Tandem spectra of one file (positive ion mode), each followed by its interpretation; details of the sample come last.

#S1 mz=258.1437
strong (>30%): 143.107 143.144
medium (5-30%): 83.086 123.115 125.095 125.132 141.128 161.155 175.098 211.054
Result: Low-mass fragments fit 125.132 C9H17+, 83.086 C6H11+. Formula candidates: C11H20N3O4+, score 0.25. It comes off at 0.4 min.

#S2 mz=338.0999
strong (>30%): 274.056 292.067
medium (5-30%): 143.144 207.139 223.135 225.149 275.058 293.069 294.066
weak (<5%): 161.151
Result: Formula candidates: C15H20N3O2S2+, score 0.18. It comes off at 0.4 min.

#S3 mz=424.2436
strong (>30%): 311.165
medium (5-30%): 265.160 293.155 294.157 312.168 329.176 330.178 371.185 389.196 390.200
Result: Formula candidates: C21H34N3O6+, score 0.11. It comes off at 0.5 min.

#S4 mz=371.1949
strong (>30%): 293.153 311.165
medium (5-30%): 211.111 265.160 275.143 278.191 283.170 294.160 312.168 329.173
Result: Formula candidates: C21H27N2O4+, score 0.37. It comes off at 0.5 min.

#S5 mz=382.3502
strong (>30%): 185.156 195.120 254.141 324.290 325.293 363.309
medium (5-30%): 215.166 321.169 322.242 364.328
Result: No annotation. It comes off at 5.8 min.

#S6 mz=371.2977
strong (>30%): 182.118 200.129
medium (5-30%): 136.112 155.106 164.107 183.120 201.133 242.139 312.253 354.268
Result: Formula candidates: C19H39N4O3+, score 0.43. It comes off at 6.7 min.

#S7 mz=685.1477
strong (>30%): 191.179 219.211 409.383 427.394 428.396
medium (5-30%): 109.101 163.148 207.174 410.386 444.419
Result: Low-mass fragments fit 163.148 C12H19+. It comes off at 10.7 min.

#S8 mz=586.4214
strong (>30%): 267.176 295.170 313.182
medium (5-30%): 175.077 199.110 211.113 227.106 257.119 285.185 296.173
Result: Formula candidates: C32H61NO6P+, score 0.27. It comes off at 11.5 min.

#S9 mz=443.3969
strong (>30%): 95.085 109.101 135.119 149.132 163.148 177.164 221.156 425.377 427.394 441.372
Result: Unassigned. It comes off at 11.9 min.

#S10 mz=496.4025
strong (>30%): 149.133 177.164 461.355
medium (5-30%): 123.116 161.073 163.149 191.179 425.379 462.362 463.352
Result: Low-mass fragments fit 163.149 C12H19+, 149.133 C11H17+. It comes off at 12.7 min.

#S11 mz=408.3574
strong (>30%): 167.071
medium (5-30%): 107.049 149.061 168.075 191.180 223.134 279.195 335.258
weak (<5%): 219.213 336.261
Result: Formula candidates: C24H46N3O2+, score 0.24. It comes off at 13.1 min.

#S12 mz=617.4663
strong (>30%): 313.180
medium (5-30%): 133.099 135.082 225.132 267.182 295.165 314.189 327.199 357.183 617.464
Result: Not annotated. It comes off at 13.6 min.

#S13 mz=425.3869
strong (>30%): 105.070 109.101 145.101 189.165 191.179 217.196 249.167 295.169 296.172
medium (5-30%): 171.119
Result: Low-mass fragments fit 109.101 C8H13+. It comes off at 13.6 min.

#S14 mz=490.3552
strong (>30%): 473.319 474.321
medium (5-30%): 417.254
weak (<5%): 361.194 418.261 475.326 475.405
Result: Formula candidates: C26H52NO5S+, score 0.16. It comes off at 13.6 min.

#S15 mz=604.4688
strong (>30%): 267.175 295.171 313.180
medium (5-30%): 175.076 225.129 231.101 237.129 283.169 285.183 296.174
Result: Formula candidates: C35H62N3O5+, score 0.11. It comes off at 13.7 min.

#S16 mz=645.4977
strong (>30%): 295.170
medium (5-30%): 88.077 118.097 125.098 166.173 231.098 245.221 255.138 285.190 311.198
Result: Low-mass fragments fit 125.098 C8H13O+, 118.097 C4H12N3O+, 88.077 C4H10NO+. Formula candidates: C35H70N2O6P+, score 0.10. It comes off at 13.7 min.

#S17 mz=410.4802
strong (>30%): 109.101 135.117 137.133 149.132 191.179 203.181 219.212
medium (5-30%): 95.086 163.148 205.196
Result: Low-mass fragments fit 95.086 C7H11+. It comes off at 13.9 min.

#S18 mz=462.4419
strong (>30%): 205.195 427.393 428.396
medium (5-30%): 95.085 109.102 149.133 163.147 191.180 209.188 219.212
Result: Low-mass fragments fit 149.133 C11H17+, 109.102 C8H13+. Formula candidates: C29H56N3O+, score 0.24. It comes off at 15.0 min.

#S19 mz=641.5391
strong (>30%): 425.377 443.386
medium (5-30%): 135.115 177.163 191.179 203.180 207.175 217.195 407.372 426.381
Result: Unknown. It comes off at 15.7 min.

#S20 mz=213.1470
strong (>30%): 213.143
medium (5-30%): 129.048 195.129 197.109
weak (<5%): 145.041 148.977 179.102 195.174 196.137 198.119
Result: No annotation. It comes off at 17.5 min.

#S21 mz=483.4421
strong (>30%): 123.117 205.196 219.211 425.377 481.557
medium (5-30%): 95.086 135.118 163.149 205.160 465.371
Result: Tentative composition C30H59O4+. Another ion of the same compound would help confirm this. It comes off at 17.6 min.
Peaks:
  95.086 C7H11+
  123.117 C9H15+
  135.118 C10H15+
  163.149 C12H19+
  205.160 C14H21O+
  205.196 C15H25+
  219.211 C16H27+

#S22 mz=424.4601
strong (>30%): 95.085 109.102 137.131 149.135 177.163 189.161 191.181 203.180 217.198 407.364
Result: Low-mass fragments fit 109.102 C8H13+. It comes off at 17.9 min.

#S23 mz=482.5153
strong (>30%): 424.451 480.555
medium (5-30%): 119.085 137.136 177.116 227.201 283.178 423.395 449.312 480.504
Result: Unassigned. It comes off at 17.9 min.

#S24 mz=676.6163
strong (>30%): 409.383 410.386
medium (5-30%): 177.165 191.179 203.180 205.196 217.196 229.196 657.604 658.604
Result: Precursor loses H2O to 658.604. Formula candidates: C43H83NO2P+, score 0.11. It comes off at 18.2 min.

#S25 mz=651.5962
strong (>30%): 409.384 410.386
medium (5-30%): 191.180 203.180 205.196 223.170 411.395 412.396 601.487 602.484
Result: Not annotated. It comes off at 18.3 min.

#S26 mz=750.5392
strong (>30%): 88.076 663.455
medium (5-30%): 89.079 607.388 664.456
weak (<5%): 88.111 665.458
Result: Low-mass fragments fit 88.076 C4H10NO+. Formula candidates: C39H76NO12+, score 0.11. It comes off at 19.4 min.

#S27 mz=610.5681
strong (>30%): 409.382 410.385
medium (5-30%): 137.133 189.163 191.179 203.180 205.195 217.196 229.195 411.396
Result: Low-mass fragments fit 137.133 C10H17+. Formula candidates: C40H72N3O+, score 0.26. It comes off at 19.5 min.

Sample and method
Organism or sample type: Euphorbia horrida
Mass spectrometer: Maxis II q-TOF
Preparation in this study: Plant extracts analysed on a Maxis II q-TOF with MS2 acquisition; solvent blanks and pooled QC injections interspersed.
Study design: Untargeted LC-MS/MS profiling of various Euphorbia species and plant parts (stems, trunks, pools) with QC and solvent blank runs. The design compares species, with no intervention.
Material: stem
Dataset: Various plant parts
MassIVE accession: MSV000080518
